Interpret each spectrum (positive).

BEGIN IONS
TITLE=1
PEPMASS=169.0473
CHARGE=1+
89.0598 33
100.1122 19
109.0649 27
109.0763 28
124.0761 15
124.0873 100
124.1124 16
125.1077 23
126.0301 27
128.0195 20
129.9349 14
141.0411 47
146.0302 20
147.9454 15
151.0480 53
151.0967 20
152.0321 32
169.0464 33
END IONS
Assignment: Best ion formula, uncertain: C6H10NaO4+. This spectrum alone may not be enough to confirm it. Retention 25 s.

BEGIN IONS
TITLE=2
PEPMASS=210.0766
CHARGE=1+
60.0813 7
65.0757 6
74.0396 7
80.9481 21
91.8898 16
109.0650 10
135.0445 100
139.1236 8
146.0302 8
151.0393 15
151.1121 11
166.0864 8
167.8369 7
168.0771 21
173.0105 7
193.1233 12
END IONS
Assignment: Formula candidates: C10H12NO4+ (score 0.58, explains 38%). Top candidate: [M+H]+ of C10H11NO4. Assuming C10H12NO4+: peaks explained: 166.0864 C9H12NO2+, 151.0393 C8H7O3+, 135.0445 C8H7O2+, 109.0650 C7H9O+. Losses from the precursor: C2H5NO2 to 135.0445. Retention 170 s.

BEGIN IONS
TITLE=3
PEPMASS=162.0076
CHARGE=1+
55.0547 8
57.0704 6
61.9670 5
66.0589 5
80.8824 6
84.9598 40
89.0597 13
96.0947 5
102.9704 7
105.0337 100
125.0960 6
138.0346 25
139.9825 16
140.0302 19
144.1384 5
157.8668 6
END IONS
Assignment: Unknown. Retention 230 s.

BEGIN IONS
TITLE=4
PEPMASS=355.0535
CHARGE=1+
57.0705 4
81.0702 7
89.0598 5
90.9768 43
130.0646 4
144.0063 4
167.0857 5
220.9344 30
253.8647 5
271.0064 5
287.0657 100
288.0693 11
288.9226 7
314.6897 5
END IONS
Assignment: Fragments with one fitting formula: 89.0598 C4H9O2+, 81.0702 C6H9+. Retention 260 s.

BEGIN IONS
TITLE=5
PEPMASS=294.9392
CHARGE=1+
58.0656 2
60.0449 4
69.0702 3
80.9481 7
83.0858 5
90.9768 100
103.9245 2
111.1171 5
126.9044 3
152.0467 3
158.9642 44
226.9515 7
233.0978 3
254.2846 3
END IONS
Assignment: Likely inorganic or metal-containing ion. Estimated probability 0.80. Retention 498 s.

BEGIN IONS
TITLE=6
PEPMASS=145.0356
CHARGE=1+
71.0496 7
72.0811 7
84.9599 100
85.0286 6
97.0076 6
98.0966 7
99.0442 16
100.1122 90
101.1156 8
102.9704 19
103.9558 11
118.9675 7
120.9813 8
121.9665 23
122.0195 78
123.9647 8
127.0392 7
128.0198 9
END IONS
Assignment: Fragments with one fitting formula: 99.0442 C5H7O2+, 85.0286 C4H5O2+, 71.0496 C4H7O+. Retention 594 s.
